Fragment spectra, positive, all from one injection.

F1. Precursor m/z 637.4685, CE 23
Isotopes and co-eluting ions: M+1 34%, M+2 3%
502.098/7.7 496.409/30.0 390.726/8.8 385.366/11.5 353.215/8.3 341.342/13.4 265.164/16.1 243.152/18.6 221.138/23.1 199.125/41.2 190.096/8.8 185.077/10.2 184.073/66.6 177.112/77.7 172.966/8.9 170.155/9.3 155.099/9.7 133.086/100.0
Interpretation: Formula: undetermined. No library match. Eluted at 324 s.

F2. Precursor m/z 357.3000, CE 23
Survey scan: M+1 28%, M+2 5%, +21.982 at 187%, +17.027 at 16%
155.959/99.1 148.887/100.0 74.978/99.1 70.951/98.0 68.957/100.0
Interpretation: Tentative composition C21H41O4+. This scan alone may not settle the call. Eluted at 318 s.

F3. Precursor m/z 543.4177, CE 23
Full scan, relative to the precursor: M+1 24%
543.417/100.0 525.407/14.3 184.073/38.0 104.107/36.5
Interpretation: Losses from the precursor: H2O to 525.407. Tentative formulas, best first: C30H59N2O4S+ 0.15. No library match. Eluted at 321 s.

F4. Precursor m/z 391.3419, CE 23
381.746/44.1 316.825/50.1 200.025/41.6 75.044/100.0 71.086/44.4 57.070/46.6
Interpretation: Tentative composition C22H47O5+. The spectrum may be mixed. Eluted at 320 s.
Structure candidates for C22H46O5 [M+H]+, most likely first: 1-(2-hydroxy-3-octoxypropoxy)-3-octoxypropan-2-ol, CCCCCCCCOCC(O)COCC(O)COCCCCCCCC: 0.12; 2-[(2S)-3-hydroxy-2-octoxypropoxy]-3-octoxypropan-1-ol, CCCCCCCCOCC(CO)OCC(CO)OCCCCCCCC: 0.04; other: 0.84

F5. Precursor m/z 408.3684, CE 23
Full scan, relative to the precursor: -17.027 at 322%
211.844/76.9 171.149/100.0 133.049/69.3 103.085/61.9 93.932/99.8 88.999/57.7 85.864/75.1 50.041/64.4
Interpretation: Tentative composition C22H50NO5+. This ion alone may not settle the call. Some main peaks are unassigned, so the spectrum may be mixed. Eluted at 323 s.

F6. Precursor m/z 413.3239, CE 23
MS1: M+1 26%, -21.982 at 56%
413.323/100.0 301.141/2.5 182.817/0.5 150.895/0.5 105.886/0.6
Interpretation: The ion is C22H46NaO5+. This ion alone may not settle the call. Eluted at 319 s.

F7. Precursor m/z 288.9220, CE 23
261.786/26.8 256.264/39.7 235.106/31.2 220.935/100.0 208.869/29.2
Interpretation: Likely inorganic or metal-containing ion. Eluted at 322 s.

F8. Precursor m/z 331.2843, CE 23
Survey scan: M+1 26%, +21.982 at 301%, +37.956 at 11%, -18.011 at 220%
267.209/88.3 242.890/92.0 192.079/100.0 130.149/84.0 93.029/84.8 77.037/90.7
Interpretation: Tentative composition C19H39O4+. This scan alone may not settle the call. Some main peaks are unassigned, so the spectrum may be mixed. Eluted at 319 s.

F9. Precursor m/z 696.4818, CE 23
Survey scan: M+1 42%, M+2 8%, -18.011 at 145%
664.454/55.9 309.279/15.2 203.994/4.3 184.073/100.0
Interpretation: Losses from the precursor: CH4O to 664.454. Tentative formulas, best first: C35H71NO10P+ 0.49. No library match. Eluted at 318 s.

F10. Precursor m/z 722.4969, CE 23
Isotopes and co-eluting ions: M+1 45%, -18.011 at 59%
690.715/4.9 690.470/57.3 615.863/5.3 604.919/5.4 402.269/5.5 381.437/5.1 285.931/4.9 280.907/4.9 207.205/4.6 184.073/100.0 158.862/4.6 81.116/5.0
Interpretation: Losses from the precursor: CH4O to 690.470. Tentative composition C37H73NO10P+. This scan alone may not settle the call. Eluted at 323 s.

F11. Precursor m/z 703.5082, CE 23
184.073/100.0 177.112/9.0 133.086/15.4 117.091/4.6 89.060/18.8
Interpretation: Formula: undetermined. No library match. The spectrum may be mixed. Eluted at 321 s.

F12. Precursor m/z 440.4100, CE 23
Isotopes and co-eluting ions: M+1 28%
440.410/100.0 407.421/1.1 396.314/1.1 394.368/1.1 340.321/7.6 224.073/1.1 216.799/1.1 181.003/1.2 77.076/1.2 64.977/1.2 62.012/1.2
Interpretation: Losses from the precursor: C2H6O to 394.368. Tentative composition C27H54NO3+. This scan alone may not settle the call. Eluted at 318 s.

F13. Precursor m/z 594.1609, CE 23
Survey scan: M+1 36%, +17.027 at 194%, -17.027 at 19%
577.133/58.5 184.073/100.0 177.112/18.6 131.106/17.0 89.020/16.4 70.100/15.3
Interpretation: Losses from the precursor: NH3 to 577.133. Tentative formulas, best first: C27H34BrFN3O6+ 0.15. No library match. Eluted at 321 s.

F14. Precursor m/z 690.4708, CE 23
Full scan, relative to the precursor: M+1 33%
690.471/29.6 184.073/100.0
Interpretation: A weak lead: PS 30:0, C36H70NO10P, [M+H-H2O]+. Eluted at 322 s.

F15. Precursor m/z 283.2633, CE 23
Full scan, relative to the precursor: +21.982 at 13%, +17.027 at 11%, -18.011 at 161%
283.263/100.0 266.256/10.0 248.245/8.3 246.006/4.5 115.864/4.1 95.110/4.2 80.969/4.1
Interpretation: Tentative composition C18H35O2+. This ion alone may not settle the call. Eluted at 324 s.

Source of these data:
Sample origin: Homo sapiens
Acquired on: Thermo Orbitrap Exploris 240
Study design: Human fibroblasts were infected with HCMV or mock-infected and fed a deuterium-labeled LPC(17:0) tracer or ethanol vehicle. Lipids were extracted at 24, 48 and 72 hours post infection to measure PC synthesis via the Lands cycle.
Run details: treatment: mock infection; material: cultured fibroblast cells; strain: HFF-hTERT fibroblasts; time: 24 hours post infection; sample source: Primary human fibroblast cells (HFF)
Project: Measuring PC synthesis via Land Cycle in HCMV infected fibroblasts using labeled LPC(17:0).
